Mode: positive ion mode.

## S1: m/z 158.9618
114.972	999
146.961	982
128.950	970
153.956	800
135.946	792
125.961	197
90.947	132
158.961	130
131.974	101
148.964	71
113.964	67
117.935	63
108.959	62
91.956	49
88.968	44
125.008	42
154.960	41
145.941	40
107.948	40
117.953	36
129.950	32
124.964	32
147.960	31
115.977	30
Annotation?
Likely inorganic or metal-containing ion. It comes off at 780 s.

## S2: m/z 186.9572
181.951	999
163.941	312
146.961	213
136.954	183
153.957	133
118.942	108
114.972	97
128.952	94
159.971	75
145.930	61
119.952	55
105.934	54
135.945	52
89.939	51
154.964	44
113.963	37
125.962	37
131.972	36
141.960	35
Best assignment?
Likely inorganic or metal-containing ion. It comes off at 780 s.

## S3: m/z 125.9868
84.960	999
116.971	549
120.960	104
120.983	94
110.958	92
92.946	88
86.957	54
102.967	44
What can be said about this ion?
Likely inorganic or metal-containing ion. A better scan would help confirm this. It comes off at 769 s.

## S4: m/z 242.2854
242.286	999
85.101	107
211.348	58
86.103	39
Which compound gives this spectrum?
Ion formula C16H36N+; adduct and structure open. Likely class: Organonitrogen compounds. It comes off at 721 s.
Fragment ions: m/z 85.101 C6H13+ (C10H23N lost) | m/z 242.286 C16H36N+ (precursor)

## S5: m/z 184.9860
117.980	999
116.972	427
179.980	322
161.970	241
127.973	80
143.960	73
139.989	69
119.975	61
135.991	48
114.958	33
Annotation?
Likely inorganic or metal-containing ion. It comes off at 766 s.

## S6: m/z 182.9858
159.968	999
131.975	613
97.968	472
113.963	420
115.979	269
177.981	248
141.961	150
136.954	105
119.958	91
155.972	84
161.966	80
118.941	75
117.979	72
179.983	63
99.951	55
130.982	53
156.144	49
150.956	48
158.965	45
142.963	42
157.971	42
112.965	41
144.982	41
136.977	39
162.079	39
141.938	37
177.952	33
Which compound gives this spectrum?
Likely inorganic or metal-containing ion. It comes off at 763 s.

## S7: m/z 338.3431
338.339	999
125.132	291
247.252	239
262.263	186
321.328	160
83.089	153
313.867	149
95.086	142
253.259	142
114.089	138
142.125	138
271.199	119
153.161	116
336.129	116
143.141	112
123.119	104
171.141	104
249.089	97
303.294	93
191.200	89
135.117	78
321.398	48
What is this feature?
Ion formula C22H44NO+; adduct and structure open. A better scan would help confirm this. Some main peaks are unassigned, so the spectrum may be mixed. It comes off at 717 s.

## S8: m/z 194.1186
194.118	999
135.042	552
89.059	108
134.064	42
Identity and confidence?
Best ion formula, uncertain: C11H16NO2+. A better scan would help confirm this. It comes off at 737 s.

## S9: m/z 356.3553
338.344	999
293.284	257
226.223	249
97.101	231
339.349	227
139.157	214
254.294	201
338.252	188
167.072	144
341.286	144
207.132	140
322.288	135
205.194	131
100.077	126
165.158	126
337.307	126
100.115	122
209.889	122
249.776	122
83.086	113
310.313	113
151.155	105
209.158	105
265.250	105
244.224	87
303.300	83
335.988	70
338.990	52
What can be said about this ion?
Neutral losses: H2O to 338.344, C2H6O to 310.313. It comes off at 716 s.

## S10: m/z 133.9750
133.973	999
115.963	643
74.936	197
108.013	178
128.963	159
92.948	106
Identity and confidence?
Likely inorganic or metal-containing ion. It comes off at 768 s.

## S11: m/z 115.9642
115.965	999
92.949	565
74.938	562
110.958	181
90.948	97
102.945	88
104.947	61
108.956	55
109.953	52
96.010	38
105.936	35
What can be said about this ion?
Likely inorganic or metal-containing ion. It comes off at 765 s.

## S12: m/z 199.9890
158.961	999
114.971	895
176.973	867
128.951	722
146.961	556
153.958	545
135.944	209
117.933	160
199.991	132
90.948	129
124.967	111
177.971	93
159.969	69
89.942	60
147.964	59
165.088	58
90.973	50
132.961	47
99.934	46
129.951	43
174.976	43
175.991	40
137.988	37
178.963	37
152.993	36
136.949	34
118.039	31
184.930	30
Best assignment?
Likely inorganic or metal-containing ion. It comes off at 778 s.

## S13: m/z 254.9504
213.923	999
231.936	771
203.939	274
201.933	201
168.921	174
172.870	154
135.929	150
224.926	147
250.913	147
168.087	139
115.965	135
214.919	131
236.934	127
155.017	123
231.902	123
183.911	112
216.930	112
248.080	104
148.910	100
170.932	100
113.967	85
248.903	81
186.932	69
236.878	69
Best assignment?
Best ion formula, uncertain: C7H6Cl3N2O2+. A better scan would help confirm this. Some main peaks are unassigned, so the spectrum may be mixed. It comes off at 779 s.

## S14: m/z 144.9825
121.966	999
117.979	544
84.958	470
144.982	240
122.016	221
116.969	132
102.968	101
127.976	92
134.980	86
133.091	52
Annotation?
Likely inorganic or metal-containing ion. A better scan would help confirm this. It comes off at 768 s.

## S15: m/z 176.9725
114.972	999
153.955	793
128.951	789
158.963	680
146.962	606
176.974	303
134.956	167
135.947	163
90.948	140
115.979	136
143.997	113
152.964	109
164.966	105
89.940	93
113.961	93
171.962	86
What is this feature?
Likely inorganic or metal-containing ion. It comes off at 778 s.

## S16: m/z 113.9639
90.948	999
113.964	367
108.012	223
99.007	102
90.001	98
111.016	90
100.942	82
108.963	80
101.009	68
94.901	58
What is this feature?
Likely inorganic or metal-containing ion. It comes off at 763 s.

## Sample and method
Instrument: maXis
Study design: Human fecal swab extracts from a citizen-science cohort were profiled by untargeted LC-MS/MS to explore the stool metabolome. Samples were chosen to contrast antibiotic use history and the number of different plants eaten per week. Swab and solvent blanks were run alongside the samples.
Sample: run type: blank
Data set: AMG 500 09202016
Repository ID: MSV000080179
